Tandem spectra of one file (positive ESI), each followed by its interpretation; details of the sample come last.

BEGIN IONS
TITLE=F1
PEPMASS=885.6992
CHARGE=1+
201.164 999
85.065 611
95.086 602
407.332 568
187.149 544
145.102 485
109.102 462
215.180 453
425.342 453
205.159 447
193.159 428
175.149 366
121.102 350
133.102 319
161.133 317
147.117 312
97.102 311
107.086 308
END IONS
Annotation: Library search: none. Formula: undetermined. Small ions: 109.102 C8H13+, 107.086 C8H11+, 97.102 C7H13+, 95.086 C7H11+, 85.065 C5H9O+. Retention time: 7.0 min.

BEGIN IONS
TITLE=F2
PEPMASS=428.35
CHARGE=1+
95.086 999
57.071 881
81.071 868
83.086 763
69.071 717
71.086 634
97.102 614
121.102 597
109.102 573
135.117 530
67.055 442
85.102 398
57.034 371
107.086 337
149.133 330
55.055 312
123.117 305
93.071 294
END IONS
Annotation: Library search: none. Formula: undetermined. Small ions: 109.102 C8H13+, 107.086 C8H11+, 97.102 C7H13+, 95.086 C7H11+, 93.071 C7H9+, 85.102 C6H13+, 83.086 C6H11+, 81.071 C6H9+, 71.086 C5H11+, 69.071 C5H9+, 67.055 C5H7+. Retention time: 7.0 min.

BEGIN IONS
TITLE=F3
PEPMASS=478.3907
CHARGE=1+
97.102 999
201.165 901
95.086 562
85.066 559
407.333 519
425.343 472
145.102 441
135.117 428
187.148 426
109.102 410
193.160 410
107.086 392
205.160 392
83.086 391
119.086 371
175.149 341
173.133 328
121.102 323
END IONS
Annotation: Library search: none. Formula: undetermined. Small ions: 119.086 C9H11+, 109.102 C8H13+, 107.086 C8H11+, 97.102 C7H13+, 95.086 C7H11+, 85.066 C5H9O+, 83.086 C6H11+. Retention time: 6.9 min.

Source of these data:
Sample origin: Euphorbiaceae
Instrument: Q-Exactive Plus
Preparation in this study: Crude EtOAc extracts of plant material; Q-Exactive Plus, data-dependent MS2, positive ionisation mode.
Setting: New Caledonia
Material: plant crude extract
Method: Q-Exactive Plus, ddMS2, positive mode
Extract: ethyl acetate
Title: New Caledonian Euphorbiaceae part1
